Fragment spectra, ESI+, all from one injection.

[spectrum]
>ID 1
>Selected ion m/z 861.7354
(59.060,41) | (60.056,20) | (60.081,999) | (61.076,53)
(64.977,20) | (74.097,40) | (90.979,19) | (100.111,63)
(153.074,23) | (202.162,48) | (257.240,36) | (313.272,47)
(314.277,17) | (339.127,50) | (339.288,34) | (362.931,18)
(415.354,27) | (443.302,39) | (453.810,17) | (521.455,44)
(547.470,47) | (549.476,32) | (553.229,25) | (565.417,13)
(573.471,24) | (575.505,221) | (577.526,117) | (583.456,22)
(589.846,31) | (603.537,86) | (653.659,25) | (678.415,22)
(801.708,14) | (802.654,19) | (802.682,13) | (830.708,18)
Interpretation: Fragments with one fitting formula: 100.111 C6H14N+, 61.076 C2H9N2+, 60.081 C3H10N+.

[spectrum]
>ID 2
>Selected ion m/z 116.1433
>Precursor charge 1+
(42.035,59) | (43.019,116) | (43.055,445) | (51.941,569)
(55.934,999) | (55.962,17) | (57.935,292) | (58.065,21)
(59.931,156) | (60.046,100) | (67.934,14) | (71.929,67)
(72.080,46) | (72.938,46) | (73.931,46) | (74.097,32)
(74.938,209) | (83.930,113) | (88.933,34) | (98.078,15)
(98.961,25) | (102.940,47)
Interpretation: Ion formula C7H18N+; adduct and structure open. Much of the strong signal is not assigned to this ion.

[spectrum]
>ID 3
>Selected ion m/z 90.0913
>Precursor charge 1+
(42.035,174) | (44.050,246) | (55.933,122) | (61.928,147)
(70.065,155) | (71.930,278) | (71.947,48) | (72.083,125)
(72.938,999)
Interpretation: Tentative composition C4H12NO+. This spectrum alone may not be enough to confirm it. Much of the strong signal is not assigned to this ion.

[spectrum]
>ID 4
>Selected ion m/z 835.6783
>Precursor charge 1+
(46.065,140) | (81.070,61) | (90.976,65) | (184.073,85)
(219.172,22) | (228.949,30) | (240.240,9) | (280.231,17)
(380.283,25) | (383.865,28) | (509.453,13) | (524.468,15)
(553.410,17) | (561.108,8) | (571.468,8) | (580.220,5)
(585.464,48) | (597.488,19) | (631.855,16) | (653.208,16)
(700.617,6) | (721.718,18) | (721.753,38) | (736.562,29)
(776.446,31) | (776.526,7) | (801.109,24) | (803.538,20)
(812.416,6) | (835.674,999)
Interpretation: Fragments with one fitting formula: 81.070 C6H9+, 46.065 C2H8N+.

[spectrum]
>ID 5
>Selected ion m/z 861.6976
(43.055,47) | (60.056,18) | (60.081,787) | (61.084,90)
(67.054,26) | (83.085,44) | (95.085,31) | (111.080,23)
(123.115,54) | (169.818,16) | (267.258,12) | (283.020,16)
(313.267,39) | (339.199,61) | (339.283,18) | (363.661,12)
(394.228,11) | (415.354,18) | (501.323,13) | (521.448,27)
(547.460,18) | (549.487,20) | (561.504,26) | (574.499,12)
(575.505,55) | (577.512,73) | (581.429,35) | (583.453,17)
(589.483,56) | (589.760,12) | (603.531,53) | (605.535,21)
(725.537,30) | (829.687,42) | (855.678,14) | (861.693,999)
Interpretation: Fragments with one fitting formula: 83.085 C6H11+, 60.081 C3H10N+, 43.055 C3H7+.

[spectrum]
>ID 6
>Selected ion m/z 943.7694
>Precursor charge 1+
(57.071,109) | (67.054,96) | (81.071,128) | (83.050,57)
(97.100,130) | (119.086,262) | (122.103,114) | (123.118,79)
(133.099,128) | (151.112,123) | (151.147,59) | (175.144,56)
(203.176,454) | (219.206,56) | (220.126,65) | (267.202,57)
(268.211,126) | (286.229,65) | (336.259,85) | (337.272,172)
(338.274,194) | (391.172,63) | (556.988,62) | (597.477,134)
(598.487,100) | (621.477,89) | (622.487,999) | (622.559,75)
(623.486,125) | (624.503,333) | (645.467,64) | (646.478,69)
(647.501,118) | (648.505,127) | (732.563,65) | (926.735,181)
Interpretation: Fragments with one fitting formula: 119.086 C9H11+, 97.100 C7H13+, 83.050 C5H7O+, 81.071 C6H9+, 67.054 C5H7+, 57.071 C4H9+.

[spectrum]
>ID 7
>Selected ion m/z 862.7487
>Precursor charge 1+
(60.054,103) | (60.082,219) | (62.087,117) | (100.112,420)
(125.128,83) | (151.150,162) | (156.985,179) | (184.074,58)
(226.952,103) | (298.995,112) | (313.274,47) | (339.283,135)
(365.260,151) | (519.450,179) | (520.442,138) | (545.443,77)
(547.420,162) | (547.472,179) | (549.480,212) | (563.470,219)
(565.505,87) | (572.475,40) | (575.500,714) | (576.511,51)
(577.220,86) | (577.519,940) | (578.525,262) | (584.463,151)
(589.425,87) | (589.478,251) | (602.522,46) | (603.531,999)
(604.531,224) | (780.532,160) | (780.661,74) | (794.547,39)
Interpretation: Fragments with one fitting formula: 100.112 C6H14N+, 60.082 C3H10N+.

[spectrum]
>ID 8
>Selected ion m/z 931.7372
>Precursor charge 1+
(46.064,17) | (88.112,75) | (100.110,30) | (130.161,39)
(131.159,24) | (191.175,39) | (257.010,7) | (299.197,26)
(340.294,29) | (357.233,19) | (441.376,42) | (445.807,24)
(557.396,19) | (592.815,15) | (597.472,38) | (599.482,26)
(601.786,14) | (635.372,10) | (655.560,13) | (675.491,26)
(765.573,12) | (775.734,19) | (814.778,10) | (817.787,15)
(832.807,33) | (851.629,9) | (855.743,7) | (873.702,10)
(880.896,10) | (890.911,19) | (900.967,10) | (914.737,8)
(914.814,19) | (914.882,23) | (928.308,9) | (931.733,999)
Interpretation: Fragments with one fitting formula: 88.112 C5H14N+, 46.064 C2H8N+.

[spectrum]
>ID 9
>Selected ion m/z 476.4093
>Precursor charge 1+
(46.065,379) | (55.055,83) C4H7+ | (57.071,76) | (71.088,55)
(83.083,102) | (89.060,52) | (100.107,55) | (111.115,94)
(133.081,42) | (137.057,64) | (151.075,56) C9H11O2+ | (165.087,60)
(167.068,226) | (173.093,42) | (191.103,79) | (193.119,111)
(203.105,84) C13H15O2+ | (207.097,131) | (221.109,63) | (235.127,47)
(277.173,58) | (305.204,85) | (333.235,79) | (347.173,43)
(364.167,86) | (366.806,61) | (374.194,88) | (375.289,47) C24H39O3+
(378.273,62) | (398.804,65) | (411.843,54) | (412.814,169)
(431.351,999) C28H47O3+ (loss of C2H7N) | (432.070,36) | (432.799,35) | (443.811,59)
Interpretation: Tentative composition C30H54NO3+.

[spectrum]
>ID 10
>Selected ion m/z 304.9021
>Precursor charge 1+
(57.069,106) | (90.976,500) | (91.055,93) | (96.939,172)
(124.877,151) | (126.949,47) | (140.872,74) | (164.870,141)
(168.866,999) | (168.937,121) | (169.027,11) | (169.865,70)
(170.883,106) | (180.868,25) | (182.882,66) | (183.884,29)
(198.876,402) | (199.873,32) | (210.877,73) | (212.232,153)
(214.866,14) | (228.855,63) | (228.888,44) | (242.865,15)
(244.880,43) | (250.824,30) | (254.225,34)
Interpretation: Likely inorganic or metal-containing ion.

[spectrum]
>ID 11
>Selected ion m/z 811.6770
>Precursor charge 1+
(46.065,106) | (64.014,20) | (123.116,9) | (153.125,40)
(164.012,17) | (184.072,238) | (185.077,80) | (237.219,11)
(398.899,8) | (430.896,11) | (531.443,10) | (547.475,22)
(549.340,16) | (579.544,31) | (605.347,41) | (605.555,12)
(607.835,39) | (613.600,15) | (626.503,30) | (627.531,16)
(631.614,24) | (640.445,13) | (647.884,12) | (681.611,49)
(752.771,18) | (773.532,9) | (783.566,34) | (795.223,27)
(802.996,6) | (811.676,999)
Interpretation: Losses from the precursor: C6H12O6 to 631.614. Fragments with one fitting formula: 46.065 C2H8N+.

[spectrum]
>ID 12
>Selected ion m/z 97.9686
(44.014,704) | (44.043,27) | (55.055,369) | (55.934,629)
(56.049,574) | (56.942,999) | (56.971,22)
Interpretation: Likely inorganic or metal-containing ion.

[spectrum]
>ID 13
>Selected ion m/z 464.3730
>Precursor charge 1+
(46.066,999) C2H8N+ | (67.054,120) C5H7+ | (74.095,118) C4H12N+ | (90.975,26)
(115.881,26) | (146.963,130) | (240.897,44) | (256.909,25)
(281.804,19) | (311.835,37) | (327.973,95) | (337.822,85)
(339.797,166) | (339.836,24) | (353.819,37) | (354.029,47)
(354.808,15) | (355.799,132) | (368.797,34) | (383.832,44)
(387.850,22) | (388.858,43) | (394.293,52) C23H40NO4+ (loss of C5H10) | (399.866,35)
(400.359,76) C27H46NO+ (loss of CH2O2 + H2O) | (400.860,32) | (404.349,31) | (405.218,69)
(408.999,21) | (413.831,14) | (419.261,49) | (432.213,21)
Interpretation: Tentative composition C28H50NO4+.

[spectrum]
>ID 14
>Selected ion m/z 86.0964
(40.971,47) | (42.034,225) C2H4N+ (loss of C3H8) | (44.050,232) C2H6N+ (loss of C3H6) | (53.939,141)
(56.940,21) | (57.057,412) | (57.936,999) | (57.967,38)
(58.066,410) C3H8N+ (loss of C2H4) | (68.935,20) | (69.008,201) | (69.070,399) C5H9+ (loss of NH3)
(86.096,645) precursor
Interpretation: C5H12N+; most likely C5H11N as [M+H]+. No structure assigned.

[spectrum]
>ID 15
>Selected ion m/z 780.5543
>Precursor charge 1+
(86.097,89) C5H12N+ | (116.142,47) C7H18N+ | (118.123,417) C6H16NO+ | (133.098,22)
(175.146,40) | (175.872,16) | (184.071,144) | (226.901,16)
(226.952,42) | (253.168,67) | (327.286,12) | (362.916,12)
(437.193,41) | (441.867,22) | (448.842,49) | (450.291,39)
(481.427,70) | (492.509,27) | (493.431,53) | (495.437,27) C31H59O4+
(507.441,43) C32H59O4+ | (508.112,7) | (508.857,15) | (521.458,48)
(563.492,33) | (577.515,17) C37H69O4+ | (591.534,32) C38H71O4+ | (597.482,23)
(598.493,39) | (637.564,20) | (714.563,23) | (720.459,26)
(721.458,35) | (722.023,8) | (722.465,24) | (780.550,999) precursor
Interpretation: Probably PC 36:4;O, C44H80NO9P, as [M+H-H2O]+.

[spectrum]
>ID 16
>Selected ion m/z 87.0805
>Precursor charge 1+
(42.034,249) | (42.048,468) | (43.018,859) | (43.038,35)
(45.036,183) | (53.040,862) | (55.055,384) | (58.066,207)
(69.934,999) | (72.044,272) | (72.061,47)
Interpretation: C5H11O+; most likely C5H10O as [M+H]+. No structure assigned.

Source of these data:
Species: Homo sapiens
Instrument: 6545 Q-TOF LC/MS
Title: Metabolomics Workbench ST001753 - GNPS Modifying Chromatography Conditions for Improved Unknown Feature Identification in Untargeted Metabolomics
